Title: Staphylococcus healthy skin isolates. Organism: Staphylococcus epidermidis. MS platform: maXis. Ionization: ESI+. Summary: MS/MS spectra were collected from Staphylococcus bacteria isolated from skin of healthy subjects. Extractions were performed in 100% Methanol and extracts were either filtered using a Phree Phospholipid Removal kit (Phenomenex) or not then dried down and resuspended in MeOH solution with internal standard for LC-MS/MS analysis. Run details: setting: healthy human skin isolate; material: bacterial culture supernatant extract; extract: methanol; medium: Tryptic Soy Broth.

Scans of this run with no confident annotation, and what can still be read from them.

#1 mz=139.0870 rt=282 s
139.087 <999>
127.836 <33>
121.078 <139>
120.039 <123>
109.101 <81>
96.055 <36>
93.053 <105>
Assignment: Composition C7H11N2O+; not identified further. This scan alone may not settle the call.

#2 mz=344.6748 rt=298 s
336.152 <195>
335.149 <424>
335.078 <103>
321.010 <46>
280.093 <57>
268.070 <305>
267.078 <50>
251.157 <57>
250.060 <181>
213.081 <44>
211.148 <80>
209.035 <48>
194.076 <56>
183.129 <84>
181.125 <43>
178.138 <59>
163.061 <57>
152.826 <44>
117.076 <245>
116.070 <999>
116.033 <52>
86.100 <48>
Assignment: By mass alone: 116.070 C5H10NO2+, 116.033 C4H6NO3+. Formula: undetermined. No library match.

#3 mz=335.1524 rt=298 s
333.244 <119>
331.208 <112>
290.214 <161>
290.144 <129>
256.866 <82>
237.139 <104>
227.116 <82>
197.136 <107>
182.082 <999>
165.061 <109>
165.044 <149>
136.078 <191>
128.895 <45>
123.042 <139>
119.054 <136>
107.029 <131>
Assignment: Candidate ion formulas, none certain: C16H23N4O2S+ (74% of fragment height). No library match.

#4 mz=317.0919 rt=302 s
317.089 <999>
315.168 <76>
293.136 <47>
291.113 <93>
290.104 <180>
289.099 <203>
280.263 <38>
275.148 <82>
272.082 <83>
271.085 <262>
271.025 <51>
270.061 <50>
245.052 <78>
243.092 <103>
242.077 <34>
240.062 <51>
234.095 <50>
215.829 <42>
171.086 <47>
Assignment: Composition C19H13N2O3+; not identified further. This scan alone may not settle the call.

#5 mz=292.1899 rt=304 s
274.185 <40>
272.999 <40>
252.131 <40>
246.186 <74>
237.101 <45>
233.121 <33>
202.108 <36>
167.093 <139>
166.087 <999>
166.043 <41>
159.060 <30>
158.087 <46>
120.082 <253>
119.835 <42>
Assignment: Tentatively Phe-C8:0, CCCCCCCC(=O)NC(Cc1ccccc1)C(=O)O (C17H25NO3, [M+H]+).
Peak formulas, by exact mass: m/z 120.082 C8H10N+; m/z 166.087 C9H12NO2+; m/z 246.186 C16H24NO+ (CH2O2 lost)
Chance of each structure for C17H25NO3 [M+H]+: Phe-C8:0, CCCCCCCC(=O)NC(Cc1ccccc1)C(=O)O (0.53); other (0.47)

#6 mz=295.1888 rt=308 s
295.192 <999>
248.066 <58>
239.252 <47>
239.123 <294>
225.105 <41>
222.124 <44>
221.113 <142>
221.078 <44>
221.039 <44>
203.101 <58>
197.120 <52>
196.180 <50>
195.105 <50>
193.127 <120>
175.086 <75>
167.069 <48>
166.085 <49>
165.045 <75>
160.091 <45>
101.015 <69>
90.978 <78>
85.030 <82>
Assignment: Best ion formula, uncertain: C17H27O4+.

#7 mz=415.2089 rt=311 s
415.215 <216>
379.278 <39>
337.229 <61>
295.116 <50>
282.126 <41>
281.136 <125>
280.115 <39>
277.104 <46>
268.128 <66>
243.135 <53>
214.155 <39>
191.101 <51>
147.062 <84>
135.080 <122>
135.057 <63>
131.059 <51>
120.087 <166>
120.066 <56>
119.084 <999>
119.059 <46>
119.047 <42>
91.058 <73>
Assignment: Best ion formula, uncertain: C24H31O6+.
Peak formulas, by exact mass: m/z 119.084 C9H11+; m/z 135.080 C9H11O+; m/z 243.135 C16H19O2+; m/z 277.104 C15H17O5+; m/z 281.136 C15H21O5+; m/z 295.116 C15H19O6+; m/z 415.215 precursor

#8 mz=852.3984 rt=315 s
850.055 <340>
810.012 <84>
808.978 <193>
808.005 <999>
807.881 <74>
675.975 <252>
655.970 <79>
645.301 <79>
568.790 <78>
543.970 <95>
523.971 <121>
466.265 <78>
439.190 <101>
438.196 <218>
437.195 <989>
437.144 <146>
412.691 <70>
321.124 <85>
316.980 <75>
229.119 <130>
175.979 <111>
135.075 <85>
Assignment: Best ion formula, uncertain: C48H60NaO12+. What was isolated is the M+1 isotope of that ion.

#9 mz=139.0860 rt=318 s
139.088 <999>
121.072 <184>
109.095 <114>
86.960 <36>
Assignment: Best ion formula, uncertain: C7H11N2O+.

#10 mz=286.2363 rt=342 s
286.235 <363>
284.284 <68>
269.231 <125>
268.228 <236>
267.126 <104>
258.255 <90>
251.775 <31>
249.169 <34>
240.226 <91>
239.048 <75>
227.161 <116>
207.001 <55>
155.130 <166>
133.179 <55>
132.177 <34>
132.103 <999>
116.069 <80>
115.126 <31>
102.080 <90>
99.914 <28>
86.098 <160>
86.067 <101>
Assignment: Ion C16H32NO3+, likely [M+H]+ of C16H31NO3; structure open.
Peak formulas, by exact mass: m/z 86.098 C5H12N+; m/z 116.069 C5H10NO2+; m/z 132.103 C6H14NO2+; m/z 268.228 C16H30NO2+ (H2O lost); m/z 286.235 precursor

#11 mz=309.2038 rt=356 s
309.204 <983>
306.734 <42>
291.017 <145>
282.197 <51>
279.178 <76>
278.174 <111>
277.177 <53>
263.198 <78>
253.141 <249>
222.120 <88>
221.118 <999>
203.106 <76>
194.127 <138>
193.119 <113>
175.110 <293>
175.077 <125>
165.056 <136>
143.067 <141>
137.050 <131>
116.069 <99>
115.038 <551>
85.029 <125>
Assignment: Best ion formula, uncertain: C18H29O4+. This scan alone may not settle the call.
Peak formulas, by exact mass: m/z 85.029 C4H5O2+; m/z 115.038 C5H7O3+; m/z 165.056 C9H9O3+; m/z 175.110 C12H15O+; m/z 221.118 C13H17O3+ (C5H12O lost); m/z 253.141 C14H21O4+ (C4H8 lost); m/z 263.198 C17H27O2+ (CH2O2 lost); m/z 277.177 C17H25O3+ (CH4O lost); m/z 309.204 precursor

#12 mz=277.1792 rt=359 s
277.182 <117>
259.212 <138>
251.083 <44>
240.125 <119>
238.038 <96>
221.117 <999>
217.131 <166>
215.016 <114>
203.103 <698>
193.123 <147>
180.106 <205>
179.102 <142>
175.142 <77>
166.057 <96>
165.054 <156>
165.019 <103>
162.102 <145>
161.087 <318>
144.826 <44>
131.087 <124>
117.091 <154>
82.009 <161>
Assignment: Composition C17H25O3+; not identified further. This scan alone may not settle the call. Much of the strong signal is not assigned to this ion.

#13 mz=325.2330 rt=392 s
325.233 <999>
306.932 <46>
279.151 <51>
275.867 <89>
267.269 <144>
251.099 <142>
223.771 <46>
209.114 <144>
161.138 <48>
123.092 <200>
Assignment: Composition C17H34NaO4+; not identified further. Another ion of the same compound would help confirm this.

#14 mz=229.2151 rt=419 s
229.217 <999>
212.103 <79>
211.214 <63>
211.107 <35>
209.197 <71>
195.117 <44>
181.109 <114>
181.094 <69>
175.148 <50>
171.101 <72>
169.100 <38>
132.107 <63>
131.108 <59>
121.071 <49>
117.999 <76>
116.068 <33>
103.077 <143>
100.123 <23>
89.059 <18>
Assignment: Composition C14H29O2+; not identified further. This scan alone may not settle the call.

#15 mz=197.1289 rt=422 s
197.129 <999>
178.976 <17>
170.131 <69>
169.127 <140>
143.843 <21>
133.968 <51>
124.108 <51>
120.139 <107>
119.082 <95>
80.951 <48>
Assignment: Best ion formula, uncertain: C10H17N2O2+. This scan alone may not settle the call.
